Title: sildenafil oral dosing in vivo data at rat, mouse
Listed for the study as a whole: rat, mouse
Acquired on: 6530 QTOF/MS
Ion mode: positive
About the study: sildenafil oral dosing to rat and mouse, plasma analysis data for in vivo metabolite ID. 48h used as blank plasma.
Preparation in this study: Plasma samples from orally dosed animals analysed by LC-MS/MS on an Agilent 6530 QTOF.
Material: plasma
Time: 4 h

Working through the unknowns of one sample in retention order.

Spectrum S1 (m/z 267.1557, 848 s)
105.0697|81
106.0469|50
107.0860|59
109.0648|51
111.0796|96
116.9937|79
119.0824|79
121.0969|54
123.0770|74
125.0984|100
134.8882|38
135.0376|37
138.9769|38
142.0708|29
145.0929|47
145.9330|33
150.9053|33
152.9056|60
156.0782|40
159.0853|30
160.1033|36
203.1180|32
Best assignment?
Neutral losses: C6H10O4 to 121.0969. Low-mass fragments fit 121.0969 C4H13N2O2+.

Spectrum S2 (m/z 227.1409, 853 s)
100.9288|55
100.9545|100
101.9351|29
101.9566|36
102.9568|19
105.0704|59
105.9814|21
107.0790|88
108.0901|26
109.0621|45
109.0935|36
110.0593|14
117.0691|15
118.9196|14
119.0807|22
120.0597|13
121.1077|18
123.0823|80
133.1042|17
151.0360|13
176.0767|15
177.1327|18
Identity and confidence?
Low-mass fragments fit 105.0704 C8H9+.

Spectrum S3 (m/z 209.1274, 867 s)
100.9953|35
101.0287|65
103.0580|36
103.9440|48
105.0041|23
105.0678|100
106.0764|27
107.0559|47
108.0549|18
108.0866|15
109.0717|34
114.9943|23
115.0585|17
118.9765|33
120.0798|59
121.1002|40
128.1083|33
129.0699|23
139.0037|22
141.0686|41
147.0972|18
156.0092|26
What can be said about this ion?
Possibly a dimer of the ion at 105.0678.

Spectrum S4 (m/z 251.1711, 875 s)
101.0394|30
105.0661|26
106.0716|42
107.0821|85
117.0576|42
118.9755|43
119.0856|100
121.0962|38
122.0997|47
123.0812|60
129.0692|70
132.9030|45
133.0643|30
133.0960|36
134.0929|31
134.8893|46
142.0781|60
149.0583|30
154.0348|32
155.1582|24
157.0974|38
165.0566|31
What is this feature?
Low-mass fragments fit 105.0661 C3H9N2O2+.

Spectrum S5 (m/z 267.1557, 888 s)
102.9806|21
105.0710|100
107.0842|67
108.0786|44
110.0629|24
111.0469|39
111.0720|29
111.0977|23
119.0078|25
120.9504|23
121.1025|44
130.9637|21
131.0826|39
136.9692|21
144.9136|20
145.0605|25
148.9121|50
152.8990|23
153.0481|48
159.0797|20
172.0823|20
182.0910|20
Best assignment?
Unknown.

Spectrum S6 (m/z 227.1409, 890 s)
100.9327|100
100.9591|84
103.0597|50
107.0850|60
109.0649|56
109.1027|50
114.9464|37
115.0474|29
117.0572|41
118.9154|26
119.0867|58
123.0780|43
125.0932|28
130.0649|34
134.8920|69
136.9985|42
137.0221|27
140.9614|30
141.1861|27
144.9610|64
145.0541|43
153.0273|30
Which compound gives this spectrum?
Low-mass fragments fit 109.0649 C7H9O+.

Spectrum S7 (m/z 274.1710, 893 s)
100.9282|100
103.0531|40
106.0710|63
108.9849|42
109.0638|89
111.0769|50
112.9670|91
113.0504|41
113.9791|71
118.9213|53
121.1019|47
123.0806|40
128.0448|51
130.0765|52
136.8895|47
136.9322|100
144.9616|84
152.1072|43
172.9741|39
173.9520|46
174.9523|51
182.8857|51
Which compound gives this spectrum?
Unknown.

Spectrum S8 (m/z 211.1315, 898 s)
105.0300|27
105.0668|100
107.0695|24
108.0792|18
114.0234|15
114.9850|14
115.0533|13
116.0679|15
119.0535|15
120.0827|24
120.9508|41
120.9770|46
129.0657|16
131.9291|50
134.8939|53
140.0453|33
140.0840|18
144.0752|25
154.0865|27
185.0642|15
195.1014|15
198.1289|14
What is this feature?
Low-mass fragments fit 154.0865 C8H12NO2+, 140.0453 C5H6N3O2+.

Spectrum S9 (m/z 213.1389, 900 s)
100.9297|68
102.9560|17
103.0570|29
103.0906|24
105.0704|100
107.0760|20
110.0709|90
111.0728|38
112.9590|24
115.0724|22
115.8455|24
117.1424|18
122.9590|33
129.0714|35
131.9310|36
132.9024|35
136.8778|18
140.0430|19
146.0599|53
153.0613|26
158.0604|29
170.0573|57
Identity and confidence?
Low-mass fragments fit 105.0704 C8H9+.

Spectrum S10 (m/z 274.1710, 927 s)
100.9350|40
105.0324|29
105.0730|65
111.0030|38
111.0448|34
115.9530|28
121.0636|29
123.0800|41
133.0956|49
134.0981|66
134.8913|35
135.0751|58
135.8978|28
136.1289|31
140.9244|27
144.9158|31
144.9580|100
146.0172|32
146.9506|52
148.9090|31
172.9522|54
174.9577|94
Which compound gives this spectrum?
Unknown.

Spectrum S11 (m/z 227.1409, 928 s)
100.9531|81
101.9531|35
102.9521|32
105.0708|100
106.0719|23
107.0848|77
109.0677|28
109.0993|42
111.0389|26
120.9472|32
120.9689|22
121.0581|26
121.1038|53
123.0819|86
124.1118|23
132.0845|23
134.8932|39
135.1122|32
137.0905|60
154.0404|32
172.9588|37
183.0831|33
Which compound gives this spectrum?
Unknown.

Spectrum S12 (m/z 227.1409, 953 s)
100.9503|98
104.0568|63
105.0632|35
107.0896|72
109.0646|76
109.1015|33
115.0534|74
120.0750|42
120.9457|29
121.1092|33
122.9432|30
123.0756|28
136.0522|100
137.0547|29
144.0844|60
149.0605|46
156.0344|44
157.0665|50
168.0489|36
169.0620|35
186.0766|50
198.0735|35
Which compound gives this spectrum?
Low-mass fragments fit 109.1015 C8H13+, 109.0646 C7H9O+.

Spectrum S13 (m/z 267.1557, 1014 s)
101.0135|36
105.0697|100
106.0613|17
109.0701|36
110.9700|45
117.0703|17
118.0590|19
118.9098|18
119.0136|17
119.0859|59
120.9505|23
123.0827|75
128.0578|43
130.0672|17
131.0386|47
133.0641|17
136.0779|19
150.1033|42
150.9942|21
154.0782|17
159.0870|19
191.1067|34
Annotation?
No confident match or formula.

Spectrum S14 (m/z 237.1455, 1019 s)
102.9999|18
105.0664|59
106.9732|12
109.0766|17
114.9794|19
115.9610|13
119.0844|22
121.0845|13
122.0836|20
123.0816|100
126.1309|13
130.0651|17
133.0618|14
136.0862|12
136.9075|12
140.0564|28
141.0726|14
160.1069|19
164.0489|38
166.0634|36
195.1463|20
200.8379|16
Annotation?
Low-mass fragments fit 105.0664 C3H9N2O2+.

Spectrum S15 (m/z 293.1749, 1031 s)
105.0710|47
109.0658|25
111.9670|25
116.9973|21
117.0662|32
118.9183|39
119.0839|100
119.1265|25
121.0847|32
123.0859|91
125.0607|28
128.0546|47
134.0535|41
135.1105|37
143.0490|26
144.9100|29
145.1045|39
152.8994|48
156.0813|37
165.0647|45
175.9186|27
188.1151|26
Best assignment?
Best ion formula, uncertain: C17H25O4+. Some main peaks are unassigned, so the spectrum may be mixed.

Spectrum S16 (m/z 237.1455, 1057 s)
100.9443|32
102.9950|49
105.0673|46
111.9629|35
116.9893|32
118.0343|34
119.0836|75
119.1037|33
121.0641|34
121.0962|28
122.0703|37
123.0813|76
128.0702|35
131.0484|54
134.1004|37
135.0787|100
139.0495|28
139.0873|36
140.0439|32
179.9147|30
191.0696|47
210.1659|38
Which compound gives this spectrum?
No annotation.

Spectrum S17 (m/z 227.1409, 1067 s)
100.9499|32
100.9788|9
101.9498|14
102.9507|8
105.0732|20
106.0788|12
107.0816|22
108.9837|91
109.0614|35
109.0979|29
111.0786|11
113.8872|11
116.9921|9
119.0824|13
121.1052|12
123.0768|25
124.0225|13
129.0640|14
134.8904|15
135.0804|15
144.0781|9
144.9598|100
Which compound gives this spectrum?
Low-mass fragments fit 135.0804 C9H11O+, 107.0816 C3H11N2O2+.

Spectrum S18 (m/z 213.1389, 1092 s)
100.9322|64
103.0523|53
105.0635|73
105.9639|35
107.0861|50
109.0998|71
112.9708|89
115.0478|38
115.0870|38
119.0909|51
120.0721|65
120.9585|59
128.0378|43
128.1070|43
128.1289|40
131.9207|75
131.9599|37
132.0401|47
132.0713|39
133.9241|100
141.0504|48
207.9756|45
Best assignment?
No confident match or formula.

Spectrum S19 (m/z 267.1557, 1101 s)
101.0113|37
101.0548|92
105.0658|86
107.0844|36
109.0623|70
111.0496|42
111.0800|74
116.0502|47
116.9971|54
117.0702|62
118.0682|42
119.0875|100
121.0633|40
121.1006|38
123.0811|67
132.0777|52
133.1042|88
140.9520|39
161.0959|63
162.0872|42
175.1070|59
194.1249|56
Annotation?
Low-mass fragments fit 111.0800 C7H11O+, 105.0658 C3H9N2O2+.

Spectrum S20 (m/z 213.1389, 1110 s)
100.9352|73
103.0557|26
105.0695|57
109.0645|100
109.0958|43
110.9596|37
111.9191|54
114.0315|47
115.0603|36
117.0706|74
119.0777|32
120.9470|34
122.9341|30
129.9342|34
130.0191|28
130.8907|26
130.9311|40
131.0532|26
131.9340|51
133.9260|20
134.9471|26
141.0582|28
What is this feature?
Low-mass fragments fit 105.0695 C8H9+.

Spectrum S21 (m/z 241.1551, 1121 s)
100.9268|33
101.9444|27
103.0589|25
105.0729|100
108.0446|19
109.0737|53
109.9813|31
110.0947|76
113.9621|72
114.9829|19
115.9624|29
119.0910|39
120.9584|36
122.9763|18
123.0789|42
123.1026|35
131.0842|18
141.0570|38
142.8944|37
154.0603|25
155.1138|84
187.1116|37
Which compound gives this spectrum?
Ion formula C12H21N2O3+; adduct and structure open. This scan alone may not settle the call. Some main peaks are unassigned, so the spectrum may be mixed.

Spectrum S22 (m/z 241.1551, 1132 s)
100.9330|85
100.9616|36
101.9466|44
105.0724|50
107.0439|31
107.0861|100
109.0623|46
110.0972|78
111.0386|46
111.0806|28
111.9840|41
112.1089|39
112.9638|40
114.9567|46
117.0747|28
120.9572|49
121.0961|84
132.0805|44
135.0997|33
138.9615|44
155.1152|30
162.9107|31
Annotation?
Best ion formula, uncertain: C12H21N2O3+. This scan alone may not settle the call. Some main peaks are unassigned, so the spectrum may be mixed.
